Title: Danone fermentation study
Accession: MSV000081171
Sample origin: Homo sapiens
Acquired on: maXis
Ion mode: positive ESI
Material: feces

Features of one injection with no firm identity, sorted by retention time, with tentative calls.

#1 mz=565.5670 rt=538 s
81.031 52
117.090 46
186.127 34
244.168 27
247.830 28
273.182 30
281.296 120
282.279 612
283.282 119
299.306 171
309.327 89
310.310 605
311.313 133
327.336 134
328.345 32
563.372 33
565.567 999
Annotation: [M+H]+ of C36H72N2O2; probably N-[2-(hexadecanoylamino)ethyl]octadecanamide, CCCCCCCCCCCCCCCCCC(=O)NCCNC(=O)CCCCCCCCCCCCCCC or a near isomer. Estimated probability 0.72.
Chance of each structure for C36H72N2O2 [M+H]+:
N-[2-(hexadecanoylamino)ethyl]octadecanamide, CCCCCCCCCCCCCCCCCC(=O)NCCNC(=O)CCCCCCCCCCCCCCC: 72%
not listed: 28%
Peak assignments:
565.567 = C36H73N2O2+ (precursor)
327.336 = C20H43N2O+
310.310 = C20H40NO+
309.327 = C20H41N2+
299.306 = C18H39N2O+
282.279 = C18H36NO+
281.296 = C18H37N2+
117.090 = C6H13O2+

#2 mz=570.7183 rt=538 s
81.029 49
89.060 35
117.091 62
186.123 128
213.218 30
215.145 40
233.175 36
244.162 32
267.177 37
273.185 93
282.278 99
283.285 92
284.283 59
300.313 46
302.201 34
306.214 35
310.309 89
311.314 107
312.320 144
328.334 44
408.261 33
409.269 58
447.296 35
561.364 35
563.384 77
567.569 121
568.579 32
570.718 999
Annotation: Low-mass fragments fit 117.091 C6H13O2+, 89.060 C4H9O2+.

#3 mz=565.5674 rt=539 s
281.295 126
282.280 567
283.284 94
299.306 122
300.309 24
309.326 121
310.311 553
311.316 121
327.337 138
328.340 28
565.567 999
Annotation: [M+H]+ of C36H72N2O2; probably N-[2-(hexadecanoylamino)ethyl]octadecanamide, CCCCCCCCCCCCCCCCCC(=O)NCCNC(=O)CCCCCCCCCCCCCCC or a near isomer. Estimated probability 0.73.
Chance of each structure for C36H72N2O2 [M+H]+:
N-[2-(hexadecanoylamino)ethyl]octadecanamide, CCCCCCCCCCCCCCCCCC(=O)NCCNC(=O)CCCCCCCCCCCCCCC: 73%
not listed: 27%
Peak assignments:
565.567 = C36H73N2O2+ (precursor)
327.337 = C20H43N2O+
310.311 = C20H40NO+
309.326 = C20H41N2+
299.306 = C18H39N2O+
282.280 = C18H36NO+
281.295 = C18H37N2+

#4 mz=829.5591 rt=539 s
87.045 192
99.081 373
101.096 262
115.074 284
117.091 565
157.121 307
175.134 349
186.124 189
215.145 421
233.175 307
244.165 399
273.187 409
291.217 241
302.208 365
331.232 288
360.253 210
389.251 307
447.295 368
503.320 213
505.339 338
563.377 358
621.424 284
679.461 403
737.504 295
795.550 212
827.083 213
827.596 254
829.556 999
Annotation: Low-mass fragments fit 117.091 C6H13O2+, 99.081 C6H11O+, 87.045 C4H7O2+.

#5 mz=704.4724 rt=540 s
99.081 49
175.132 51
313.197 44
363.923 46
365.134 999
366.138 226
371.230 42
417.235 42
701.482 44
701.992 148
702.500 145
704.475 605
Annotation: Candidate ion formulas, none certain: C40H66NO9+ (score 0.35, explains 53%).

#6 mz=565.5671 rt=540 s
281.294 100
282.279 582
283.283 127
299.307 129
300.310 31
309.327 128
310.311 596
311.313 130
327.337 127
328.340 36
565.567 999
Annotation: [M+H]+ of C36H72N2O2; probably N-[2-(hexadecanoylamino)ethyl]octadecanamide, CCCCCCCCCCCCCCCCCC(=O)NCCNC(=O)CCCCCCCCCCCCCCC or a near isomer. Estimated probability 0.73.
Chance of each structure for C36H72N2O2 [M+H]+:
N-[2-(hexadecanoylamino)ethyl]octadecanamide, CCCCCCCCCCCCCCCCCC(=O)NCCNC(=O)CCCCCCCCCCCCCCC: 73%
not listed: 27%
Peak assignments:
565.567 = C36H73N2O2+ (precursor)
327.337 = C20H43N2O+
310.311 = C20H40NO+
309.327 = C20H41N2+
299.307 = C18H39N2O+
282.279 = C18H36NO+
281.294 = C18H37N2+

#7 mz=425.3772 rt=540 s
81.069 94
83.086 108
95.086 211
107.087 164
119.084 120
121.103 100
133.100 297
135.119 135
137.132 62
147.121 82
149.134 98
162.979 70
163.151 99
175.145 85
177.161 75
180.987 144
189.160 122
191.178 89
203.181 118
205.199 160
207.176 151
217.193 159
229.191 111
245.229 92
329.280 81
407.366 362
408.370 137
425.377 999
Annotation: Composition C30H49O+; not identified further.

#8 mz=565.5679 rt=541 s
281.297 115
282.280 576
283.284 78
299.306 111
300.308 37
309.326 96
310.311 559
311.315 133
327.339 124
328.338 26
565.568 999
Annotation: [M+H]+ of C36H72N2O2; probably N-[2-(hexadecanoylamino)ethyl]octadecanamide, CCCCCCCCCCCCCCCCCC(=O)NCCNC(=O)CCCCCCCCCCCCCCC or a near isomer. Estimated probability 0.73.
Chance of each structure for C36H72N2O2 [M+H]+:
N-[2-(hexadecanoylamino)ethyl]octadecanamide, CCCCCCCCCCCCCCCCCC(=O)NCCNC(=O)CCCCCCCCCCCCCCC: 73%
not listed: 27%
Peak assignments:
565.568 = C36H73N2O2+ (precursor)
310.311 = C20H40NO+
309.326 = C20H41N2+
299.306 = C18H39N2O+
282.280 = C18H36NO+

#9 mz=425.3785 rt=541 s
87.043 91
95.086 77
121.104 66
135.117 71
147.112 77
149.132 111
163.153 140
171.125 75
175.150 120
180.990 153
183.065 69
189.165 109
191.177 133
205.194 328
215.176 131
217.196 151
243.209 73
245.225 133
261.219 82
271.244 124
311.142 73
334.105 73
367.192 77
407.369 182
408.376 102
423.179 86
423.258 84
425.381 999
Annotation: Neutral losses: H2O to 407.369. Low-mass fragments fit 149.132 C11H17+, 147.112 C6H15N2O2+, 135.117 C10H15+, 95.086 C7H11+.

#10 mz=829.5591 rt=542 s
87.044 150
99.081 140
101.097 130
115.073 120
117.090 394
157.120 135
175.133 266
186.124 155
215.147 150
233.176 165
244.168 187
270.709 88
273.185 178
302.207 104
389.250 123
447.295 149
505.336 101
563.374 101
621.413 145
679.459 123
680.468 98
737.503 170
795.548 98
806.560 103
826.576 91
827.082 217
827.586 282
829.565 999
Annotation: Low-mass fragments fit 99.081 C6H11O+, 87.044 C4H7O2+.

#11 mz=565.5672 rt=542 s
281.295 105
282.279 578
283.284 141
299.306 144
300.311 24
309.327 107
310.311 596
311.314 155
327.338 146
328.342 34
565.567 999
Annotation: [M+H]+ of C36H72N2O2; probably N-[2-(hexadecanoylamino)ethyl]octadecanamide, CCCCCCCCCCCCCCCCCC(=O)NCCNC(=O)CCCCCCCCCCCCCCC or a near isomer. Class: Fatty Acyls. Estimated probability 0.73.
Chance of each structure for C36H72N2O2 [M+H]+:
N-[2-(hexadecanoylamino)ethyl]octadecanamide, CCCCCCCCCCCCCCCCCC(=O)NCCNC(=O)CCCCCCCCCCCCCCC: 73%
not listed: 27%
Peak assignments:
565.567 = C36H73N2O2+ (precursor)
327.338 = C20H43N2O+
310.311 = C20H40NO+
309.327 = C20H41N2+
299.306 = C18H39N2O+
282.279 = C18H36NO+
281.295 = C18H37N2+

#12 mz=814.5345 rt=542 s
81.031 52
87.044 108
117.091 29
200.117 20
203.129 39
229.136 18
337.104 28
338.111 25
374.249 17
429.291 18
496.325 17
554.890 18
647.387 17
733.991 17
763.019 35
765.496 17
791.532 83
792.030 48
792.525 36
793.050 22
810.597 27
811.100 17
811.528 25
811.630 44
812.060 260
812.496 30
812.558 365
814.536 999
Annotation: Low-mass fragments fit 117.091 C6H13O2+, 87.044 C4H7O2+.

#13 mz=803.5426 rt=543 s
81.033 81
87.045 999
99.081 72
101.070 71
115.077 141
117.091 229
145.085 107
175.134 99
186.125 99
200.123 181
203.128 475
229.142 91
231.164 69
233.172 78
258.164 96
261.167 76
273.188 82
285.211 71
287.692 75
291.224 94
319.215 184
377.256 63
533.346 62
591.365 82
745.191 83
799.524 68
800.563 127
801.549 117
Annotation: Ion formula probably C48H76NaO8+. This scan alone may not settle the call. Estimated probability 0.75.
Peak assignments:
203.128 = C10H19O4+
175.134 = C9H19O3+
117.091 = C6H13O2+
87.045 = C4H7O2+
81.033 = C5H5O+

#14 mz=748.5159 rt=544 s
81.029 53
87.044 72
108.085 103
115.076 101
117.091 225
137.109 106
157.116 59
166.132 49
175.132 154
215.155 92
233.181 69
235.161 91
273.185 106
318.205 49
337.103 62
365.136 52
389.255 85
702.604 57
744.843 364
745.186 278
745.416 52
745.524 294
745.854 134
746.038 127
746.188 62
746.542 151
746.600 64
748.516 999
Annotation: Low-mass fragments fit 117.091 C6H13O2+, 115.076 C6H11O2+, 87.044 C4H7O2+.

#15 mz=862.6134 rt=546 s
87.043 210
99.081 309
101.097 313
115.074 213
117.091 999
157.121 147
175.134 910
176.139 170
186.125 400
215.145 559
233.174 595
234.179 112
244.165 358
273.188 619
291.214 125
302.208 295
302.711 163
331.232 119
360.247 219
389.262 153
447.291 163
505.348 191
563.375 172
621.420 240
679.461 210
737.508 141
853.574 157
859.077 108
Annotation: Low-mass fragments fit 87.043 C4H7O2+.
